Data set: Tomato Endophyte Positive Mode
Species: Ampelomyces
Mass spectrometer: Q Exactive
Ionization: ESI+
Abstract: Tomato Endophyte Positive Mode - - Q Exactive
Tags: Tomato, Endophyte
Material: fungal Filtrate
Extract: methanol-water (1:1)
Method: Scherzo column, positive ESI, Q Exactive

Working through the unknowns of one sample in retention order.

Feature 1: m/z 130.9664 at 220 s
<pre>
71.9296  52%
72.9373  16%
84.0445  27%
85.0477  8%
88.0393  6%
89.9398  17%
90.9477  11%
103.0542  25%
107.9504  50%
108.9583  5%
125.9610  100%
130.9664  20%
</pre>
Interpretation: Reads as inorganic or metal-containing ion. (p = 0.80)

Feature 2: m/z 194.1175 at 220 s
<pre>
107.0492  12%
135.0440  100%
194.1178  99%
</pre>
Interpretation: Tentatively (4-carboxyphenyl)methyl-trimethylazanium, C[N+](C)(C)Cc1ccc(C(=O)O)cc1 or a related isomer (C11H16NO2, [M]+). (p = 0.51).
Ranked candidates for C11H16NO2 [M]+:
(4-carboxyphenyl)methyl-trimethylazanium, C[N+](C)(C)Cc1ccc(C(=O)O)cc1, p=0.33
(3-carboxyphenyl)methyl-trimethylazanium, C[N+](C)(C)Cc1cccc(C(=O)O)c1, p=0.06
other, p=0.61
Peak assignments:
194.1178 C11H16NO2+ (precursor)
135.0440 C8H7O2+
107.0492 C7H7O+

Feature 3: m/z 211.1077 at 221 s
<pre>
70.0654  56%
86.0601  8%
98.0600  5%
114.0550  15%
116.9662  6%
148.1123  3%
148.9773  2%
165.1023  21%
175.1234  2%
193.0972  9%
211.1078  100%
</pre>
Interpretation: Tentatively Cyclic-Pro-hyp, O=C1C2CC(O)CN2C(=O)C2CCCN12 or a related isomer (C10H14N2O3, [M+H]+). Class: Carboxylic acids and derivatives. (p = 0.51).
Ranked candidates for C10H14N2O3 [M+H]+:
Cyclic-Pro-hyp, O=C1C2CC(O)CN2C(=O)C2CCCN12, p=0.51
C=CCC1C(=O)N2CCCC2C(=O)N1O, p=0.06
other, p=0.43
Peak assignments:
211.1078 C10H15N2O3+ (precursor)
193.0972 C10H13N2O2+
165.1023 C9H13N2O+
114.0550 C5H8NO2+
98.0600 C5H8NO+
86.0601 C4H8NO+
70.0654 C4H8N+

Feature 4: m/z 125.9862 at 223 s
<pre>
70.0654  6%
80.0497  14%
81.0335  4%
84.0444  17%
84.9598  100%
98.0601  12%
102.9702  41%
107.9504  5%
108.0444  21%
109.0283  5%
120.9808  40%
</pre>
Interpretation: Likely calcium adduct ion: CaC3H4NO2+. (p = 0.65)

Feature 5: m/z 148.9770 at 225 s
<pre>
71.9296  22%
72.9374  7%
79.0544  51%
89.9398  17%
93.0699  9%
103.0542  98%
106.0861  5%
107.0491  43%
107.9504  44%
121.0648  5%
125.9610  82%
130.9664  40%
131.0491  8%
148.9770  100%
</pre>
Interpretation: Likely iron adduct ion: FeC2H7NO3+. (p = 0.97)

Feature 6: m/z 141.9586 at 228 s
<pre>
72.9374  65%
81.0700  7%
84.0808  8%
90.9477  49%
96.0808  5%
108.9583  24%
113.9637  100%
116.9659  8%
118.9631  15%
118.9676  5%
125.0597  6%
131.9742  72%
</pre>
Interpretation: Reads as inorganic or metal-containing ion. (p = 0.80)

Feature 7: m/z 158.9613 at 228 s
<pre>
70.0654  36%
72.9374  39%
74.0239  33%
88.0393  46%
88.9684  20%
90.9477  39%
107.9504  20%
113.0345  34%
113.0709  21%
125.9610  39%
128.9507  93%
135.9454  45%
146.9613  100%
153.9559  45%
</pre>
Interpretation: Reads as inorganic or metal-containing ion. (p = 0.80)

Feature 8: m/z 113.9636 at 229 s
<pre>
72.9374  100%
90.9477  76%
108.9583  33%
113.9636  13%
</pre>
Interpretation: Likely iron adduct ion: FeC2H4NO+. (p = 0.97)

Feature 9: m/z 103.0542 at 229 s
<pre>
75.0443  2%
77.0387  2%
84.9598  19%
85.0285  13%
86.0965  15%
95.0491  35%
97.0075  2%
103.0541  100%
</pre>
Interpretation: Small ions: 77.0387 C6H5+.

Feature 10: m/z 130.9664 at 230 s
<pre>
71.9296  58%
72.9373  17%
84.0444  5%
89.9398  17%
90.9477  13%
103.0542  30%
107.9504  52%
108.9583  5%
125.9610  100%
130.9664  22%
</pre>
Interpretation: Reads as inorganic or metal-containing ion. (p = 0.80)

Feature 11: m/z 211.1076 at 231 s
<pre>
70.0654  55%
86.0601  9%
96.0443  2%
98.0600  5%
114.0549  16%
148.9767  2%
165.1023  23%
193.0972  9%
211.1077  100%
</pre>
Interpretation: Tentatively Cyclic-Pro-hyp, O=C1C2CC(O)CN2C(=O)C2CCCN12 or a related isomer (C10H14N2O3, [M+H]+). Class: Carboxylic acids and derivatives. (p = 0.52).
Ranked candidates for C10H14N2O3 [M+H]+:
Cyclic-Pro-hyp, O=C1C2CC(O)CN2C(=O)C2CCCN12, p=0.52
C=CCC1C(=O)N2CCCC2C(=O)N1O, p=0.06
other, p=0.42
Peak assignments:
211.1077 C10H15N2O3+ (precursor)
193.0972 C10H13N2O2+
165.1023 C9H13N2O+
114.0549 C5H8NO2+
98.0600 C5H8NO+
96.0443 C5H6NO+
86.0601 C4H8NO+
70.0654 C4H8N+

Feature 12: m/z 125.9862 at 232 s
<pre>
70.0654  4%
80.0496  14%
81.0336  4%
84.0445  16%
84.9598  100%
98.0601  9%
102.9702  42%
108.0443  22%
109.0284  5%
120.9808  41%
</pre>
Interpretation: Likely calcium adduct ion: CaC3H4NO2+. (p = 0.65)

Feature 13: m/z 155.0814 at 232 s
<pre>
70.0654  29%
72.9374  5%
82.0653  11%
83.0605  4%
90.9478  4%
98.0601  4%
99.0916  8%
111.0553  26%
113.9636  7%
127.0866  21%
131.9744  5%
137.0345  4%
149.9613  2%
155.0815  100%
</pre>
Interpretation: Tentatively Cyclo-prolylglycine, O=C1NCC(=O)N2CCCC12 or a related isomer (C7H10N2O2, [M+H]+). (p = 0.55).
Ranked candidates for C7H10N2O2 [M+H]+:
Cyclo-prolylglycine, O=C1NCC(=O)N2CCCC12, p=0.25
3-propylidenepiperazine-2,5-dione, CCC=C1NC(=O)CNC1=O, p=0.07
3-propan-2-ylidenepiperazine-2,5-dione, CC(C)=C1NC(=O)CNC1=O, p=0.03
other, p=0.65
Peak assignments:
155.0815 C7H11N2O2+ (precursor)
127.0866 C6H11N2O+
111.0553 C5H7N2O+
99.0916 C5H11N2+
98.0601 C5H8NO+
83.0605 C4H7N2+
82.0653 C5H8N+
70.0654 C4H8N+

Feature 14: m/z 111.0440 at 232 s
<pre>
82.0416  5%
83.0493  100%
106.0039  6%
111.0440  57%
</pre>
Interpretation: Ion C6H7O2+, likely [M+H]+ of C6H6O2; structure open. (p = 0.82).
Ranked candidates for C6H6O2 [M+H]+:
Hydroquinone, Oc1ccc(O)cc1, p=0.09
Resorcinol, Oc1cccc(O)c1, p=0.06
Catechol, Oc1ccccc1O, p=0.06
5-Methylfurfural, Cc1ccc(C=O)o1, p=0.04
other, p=0.75
Peak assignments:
111.0440 C6H7O2+ (precursor)
83.0493 C5H7O+

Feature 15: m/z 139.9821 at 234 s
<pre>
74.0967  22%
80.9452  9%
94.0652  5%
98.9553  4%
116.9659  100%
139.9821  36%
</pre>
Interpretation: Reads as inorganic or metal-containing ion. A better scan would help confirm this. (p = 0.78)

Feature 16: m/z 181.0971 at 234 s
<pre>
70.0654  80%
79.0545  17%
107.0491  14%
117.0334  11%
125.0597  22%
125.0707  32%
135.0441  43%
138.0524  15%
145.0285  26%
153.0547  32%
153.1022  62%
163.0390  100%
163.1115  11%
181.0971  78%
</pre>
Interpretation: Ion formula C9H13N2O2+; adduct and structure open. (p = 0.98).
Peak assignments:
181.0971 C9H13N2O2+ (precursor)
153.1022 C8H13N2O+
135.0441 C8H7O2+
125.0707 C6H9N2O+
125.0597 C7H9O2+
117.0334 C8H5O+
107.0491 C7H7O+
79.0545 C6H7+
70.0654 C4H8N+

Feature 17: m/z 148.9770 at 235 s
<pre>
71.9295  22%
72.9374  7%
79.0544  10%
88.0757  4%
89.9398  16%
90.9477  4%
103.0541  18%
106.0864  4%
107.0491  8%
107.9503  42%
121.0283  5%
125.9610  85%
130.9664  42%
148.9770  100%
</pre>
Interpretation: Likely iron adduct ion: FeC2H7NO3+. (p = 0.97)

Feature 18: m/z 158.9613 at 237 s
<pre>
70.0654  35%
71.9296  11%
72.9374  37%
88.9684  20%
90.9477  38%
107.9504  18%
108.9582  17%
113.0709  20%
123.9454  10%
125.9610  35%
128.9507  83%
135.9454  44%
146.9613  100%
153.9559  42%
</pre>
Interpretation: Reads as inorganic or metal-containing ion. (p = 0.80)

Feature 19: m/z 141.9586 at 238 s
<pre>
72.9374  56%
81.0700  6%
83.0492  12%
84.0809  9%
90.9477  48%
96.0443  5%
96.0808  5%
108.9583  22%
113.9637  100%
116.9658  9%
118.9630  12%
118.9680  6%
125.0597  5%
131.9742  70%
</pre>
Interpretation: Reads as inorganic or metal-containing ion. (p = 0.80)

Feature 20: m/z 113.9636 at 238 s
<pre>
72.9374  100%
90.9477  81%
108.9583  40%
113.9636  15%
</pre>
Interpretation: Likely iron adduct ion: FeC2H4NO+. (p = 0.97)

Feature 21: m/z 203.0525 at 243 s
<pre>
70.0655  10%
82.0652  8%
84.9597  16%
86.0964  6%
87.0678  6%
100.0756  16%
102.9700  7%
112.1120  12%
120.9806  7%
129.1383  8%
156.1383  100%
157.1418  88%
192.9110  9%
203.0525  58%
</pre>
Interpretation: Tentative composition C6H12NaO6+. Much of the strong signal is not assigned to this ion.

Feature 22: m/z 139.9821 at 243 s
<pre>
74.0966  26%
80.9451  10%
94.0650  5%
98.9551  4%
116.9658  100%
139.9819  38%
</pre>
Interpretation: Reads as inorganic or metal-containing ion. A better scan would help confirm this. (p = 0.78)

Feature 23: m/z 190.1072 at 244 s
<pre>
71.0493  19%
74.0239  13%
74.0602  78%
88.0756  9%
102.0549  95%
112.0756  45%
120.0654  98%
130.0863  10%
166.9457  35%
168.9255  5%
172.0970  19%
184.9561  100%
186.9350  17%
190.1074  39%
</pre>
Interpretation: Ion formula C8H16NO4+; adduct and structure open. Class: Carboxylic acids and derivatives. (p = 1.00).
Peak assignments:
190.1074 C8H16NO4+ (precursor)
172.0970 C8H14NO3+
130.0863 C6H12NO2+
120.0654 C4H10NO3+
112.0756 C6H10NO+
102.0549 C4H8NO2+
88.0756 C4H10NO+
74.0602 C3H8NO+
74.0239 C2H4NO2+
71.0493 C4H7O+

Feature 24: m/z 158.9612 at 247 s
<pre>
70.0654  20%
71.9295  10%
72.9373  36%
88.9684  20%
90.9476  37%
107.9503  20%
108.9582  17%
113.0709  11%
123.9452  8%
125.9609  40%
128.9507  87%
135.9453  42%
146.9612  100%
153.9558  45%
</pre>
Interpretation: Reads as inorganic or metal-containing ion. (p = 0.80)

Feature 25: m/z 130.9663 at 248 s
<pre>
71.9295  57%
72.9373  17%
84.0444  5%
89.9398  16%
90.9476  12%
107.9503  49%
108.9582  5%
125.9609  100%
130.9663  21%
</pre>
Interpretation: Reads as inorganic or metal-containing ion. (p = 0.80)

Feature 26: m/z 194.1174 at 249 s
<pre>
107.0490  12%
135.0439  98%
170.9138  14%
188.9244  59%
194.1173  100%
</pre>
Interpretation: Tentatively (4-carboxyphenyl)methyl-trimethylazanium, C[N+](C)(C)Cc1ccc(C(=O)O)cc1 (C11H16NO2, [M]+). (p = 0.53).
Ranked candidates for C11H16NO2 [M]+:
(4-carboxyphenyl)methyl-trimethylazanium, C[N+](C)(C)Cc1ccc(C(=O)O)cc1, p=0.53
(3-carboxyphenyl)methyl-trimethylazanium, C[N+](C)(C)Cc1cccc(C(=O)O)c1, p=0.03
other, p=0.44
Peak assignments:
194.1173 C11H16NO2+ (precursor)
135.0439 C8H7O2+
107.0490 C7H7O+

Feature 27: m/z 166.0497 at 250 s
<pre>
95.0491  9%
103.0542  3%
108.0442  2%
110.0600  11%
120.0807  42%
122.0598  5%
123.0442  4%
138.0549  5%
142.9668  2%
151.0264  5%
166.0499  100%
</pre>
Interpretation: Ion C8H8NO3+, likely [M+H]+ of C8H7NO3; structure open.

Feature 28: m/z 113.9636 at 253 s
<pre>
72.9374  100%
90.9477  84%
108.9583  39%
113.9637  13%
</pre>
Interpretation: Likely iron adduct ion: FeC2H4NO+. (p = 0.97)

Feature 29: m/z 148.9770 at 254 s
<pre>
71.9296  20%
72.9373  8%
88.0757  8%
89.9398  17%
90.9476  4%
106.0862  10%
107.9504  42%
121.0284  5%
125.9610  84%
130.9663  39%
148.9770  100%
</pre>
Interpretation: Likely iron adduct ion: FeC2H7NO3+. (p = 0.97)
